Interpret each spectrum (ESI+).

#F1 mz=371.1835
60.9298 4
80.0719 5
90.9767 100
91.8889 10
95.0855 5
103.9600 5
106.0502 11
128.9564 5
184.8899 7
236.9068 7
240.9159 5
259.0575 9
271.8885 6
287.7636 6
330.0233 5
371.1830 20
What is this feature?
Ion formula C20H28NaO5+; adduct and structure open. This ion alone may not settle the call. Some main peaks are unassigned, so the spectrum may be mixed. tR 6.0 min.

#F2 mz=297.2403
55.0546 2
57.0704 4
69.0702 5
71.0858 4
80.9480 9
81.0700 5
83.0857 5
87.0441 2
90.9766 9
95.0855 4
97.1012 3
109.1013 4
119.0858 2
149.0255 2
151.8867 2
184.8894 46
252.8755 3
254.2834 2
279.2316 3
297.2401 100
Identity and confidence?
Ion formula C16H34NaO3+; adduct and structure open. This ion alone may not settle the call. tR 6.1 min.

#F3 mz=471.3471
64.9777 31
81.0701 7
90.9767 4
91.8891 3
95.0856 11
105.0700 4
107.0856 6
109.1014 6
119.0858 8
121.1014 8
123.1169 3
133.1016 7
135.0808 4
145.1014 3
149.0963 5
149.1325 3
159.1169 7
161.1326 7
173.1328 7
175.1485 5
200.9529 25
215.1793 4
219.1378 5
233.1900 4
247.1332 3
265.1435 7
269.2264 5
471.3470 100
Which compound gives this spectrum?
Tentatively 11-Keto-beta-boswellic acid, CC1CCC2(C)CCC3(C)C(=CC(=O)C4C5(C)CCC(O)C(C)(C(=O)O)C5CCC43C)C2C1C (C30H46O4, [M+H]+). Likely class: Prenol lipids. (p = 0.54). tR 6.0 min.
Assigned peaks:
  471.3470 precursor
  269.2264 C20H29+
  265.1435 C15H21O4+
  247.1332 C15H19O3+
  233.1900 C16H25O+
  219.1378 C14H19O2+
  215.1793 C16H23+
  175.1485 C13H19+
  173.1328 C13H17+
  161.1326 C12H17+
  159.1169 C12H15+
  149.1325 C11H17+
  149.0963 C10H13O+
  145.1014 C11H13+
  135.0808 C9H11O+
  133.1016 C10H13+
  123.1169 C9H15+
  121.1014 C9H13+
  119.0858 C9H11+
  109.1014 C8H13+
  107.0856 C8H11+
  105.0700 C8H9+
  95.0856 C7H11+
  81.0701 C6H9+
Structure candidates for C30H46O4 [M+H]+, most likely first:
  11-Keto-beta-boswellic acid, CC1CCC2(C)CCC3(C)C(=CC(=O)C4C5(C)CCC(O)C(C)(C(=O)O)C5CCC43C)C2C1C, p=0.54
  CC1CCC2(C)CCC3(C)C(=CC(=O)C4C5(C)CCCC(C)(C(=O)OO)C5CCC43C)C2C1C, p=0.13
  CC1(C)CCC2(C)CCC3(C)C(=CC(=O)C4C5(C)CCC(O)C(C)(C(=O)O)C5CCC43C)C2C1, p=0.10
  CC1CCC2(C)CCC3(C)C(=CC(=O)C4C5(C)C(O)CCC(C)(C(=O)O)C5CCC43C)C2C1C, p=0.06
  CC1CCCC2(C)CCC3(C)C(=CC(=O)C4C5(C)CCC(O)C(C)(C(=O)O)C5CCC43C)C12C, p=0.06
  not listed, p=0.11

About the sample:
Organism or sample type: Homo sapiens
Mass spectrometer: Q Exactive
Study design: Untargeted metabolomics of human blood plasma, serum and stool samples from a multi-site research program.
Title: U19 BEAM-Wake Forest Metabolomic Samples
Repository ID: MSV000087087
